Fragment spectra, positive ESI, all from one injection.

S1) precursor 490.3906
Major, >25%: m/z 132.1032 [C6H14NO2+], 165.0921 [C10H13O2+], 188.1543, 323.2722, 341.2852 [C24H37O+], 342.2877, 472.3795 [C30H50NO3+], 473.3765
Minor, <25%: m/z 107.0872 [C8H11+], 121.0985, 148.1217, 215.1807 [C16H23+], 324.2798, 353.2005
-> [M+H]+ of C30H51NO4; a weak lead is isoleucinolithocholic acid, CCC(C)C(NC(=O)CCC(C)C1CCC2C3CCC4CC(O)CCC4(C)C3CCC12C)C(=O)O or something close to it. Eluted at 10.1 min.
Possible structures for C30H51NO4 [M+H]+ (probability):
leucinolithocholic acid, CC(C)CC(NC(=O)CCC(C)C1CCC2C3CCC4CC(O)CCC4(C)C3CCC12C)C(=O)O, p=7%
CC(C)C(CC(=O)O)NC(=O)CCC(C)C1CCC2C3CCC4CC(O)CCC4(C)C3CCC12C, p=4%
isoleucinolithocholic acid, CCC(C)C(NC(=O)CCC(C)C1CCC2C3CCC4CC(O)CCC4(C)C3CCC12C)C(=O)O, p=4%
none of these, p=85%

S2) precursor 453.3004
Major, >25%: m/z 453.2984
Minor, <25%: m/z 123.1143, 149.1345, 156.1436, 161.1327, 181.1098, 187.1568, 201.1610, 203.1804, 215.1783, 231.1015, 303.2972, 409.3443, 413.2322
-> Tentative composition C27H42NaO4+. This ion alone may not settle the call. Eluted at 10.2 min.

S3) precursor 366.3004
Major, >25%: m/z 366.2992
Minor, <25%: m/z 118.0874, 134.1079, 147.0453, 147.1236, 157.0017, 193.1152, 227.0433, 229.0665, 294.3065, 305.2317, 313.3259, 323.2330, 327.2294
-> Ion formula C20H41NNaO3+; adduct and structure open. This ion alone may not settle the call. Eluted at 10.3 min.

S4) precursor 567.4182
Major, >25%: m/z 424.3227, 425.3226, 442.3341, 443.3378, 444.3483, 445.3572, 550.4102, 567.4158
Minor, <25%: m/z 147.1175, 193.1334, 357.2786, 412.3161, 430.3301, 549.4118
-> Formula candidates: C35H55N2O4+, score 0.10. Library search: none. Eluted at 10.8 min.

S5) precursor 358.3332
Major, >25%: m/z 266.2853 [C18H36N+], 280.3018 [C19H38N+], 284.2955 [C18H38NO+], 298.3137 [C19H40NO+], 340.3228 [C21H42NO2+]
Minor, <25%: m/z 109.1013 [C8H13+], 119.0863 [C9H11+], 121.0994 [C9H13+], 147.1183 [C11H15+], 161.1317 [C12H17+], 254.2866 [C17H36N+], 268.3003 [C18H38N+], 281.3072, 322.3126 [C21H40NO+]
-> A weak lead: Cer 21:0;O2, C21H43NO3, [M+H]+. Eluted at 10.8 min.

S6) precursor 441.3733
Major, >25%: m/z 165.0921 [C10H13O2+]
Minor, <25%: m/z 95.0836, 105.0705 [C8H9+], 107.0846 [C8H11+], 121.0992, 147.1170 [C11H15+], 175.1501 [C13H19+], 203.1064 [C13H15O2+], 203.1750, 227.1807 [C17H23+], 228.1855, 232.1827, 245.1955, 423.3690
-> Tentative composition C30H49O2+. Eluted at 11.3 min.

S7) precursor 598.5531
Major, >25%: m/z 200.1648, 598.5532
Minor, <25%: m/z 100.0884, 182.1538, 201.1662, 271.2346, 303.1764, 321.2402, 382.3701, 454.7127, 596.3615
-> Formula candidates: C40H72NO2+, score 0.18. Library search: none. Eluted at 11.3 min.

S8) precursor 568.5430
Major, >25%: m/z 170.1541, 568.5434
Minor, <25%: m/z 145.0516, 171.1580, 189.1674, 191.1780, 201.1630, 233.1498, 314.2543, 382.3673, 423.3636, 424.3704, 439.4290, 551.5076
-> Formula candidates: C39H70NO+, score 0.54; C34H70N3O3+, score 0.08. If right, neutral C39H69NO, [M+H]+. Assuming C39H70NO+: main product ions: 439.4290 C32H55+, 201.1630 C15H21+, 191.1780 C14H23+, 170.1541 C10H20NO+. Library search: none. Eluted at 11.4 min.

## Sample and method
The study covers: Homo sapiens, Rattus norvegicus
Mass spectrometer: maXis
Preparation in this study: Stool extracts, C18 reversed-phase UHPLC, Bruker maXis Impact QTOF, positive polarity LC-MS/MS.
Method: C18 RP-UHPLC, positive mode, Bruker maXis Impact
Material: stool
Dataset: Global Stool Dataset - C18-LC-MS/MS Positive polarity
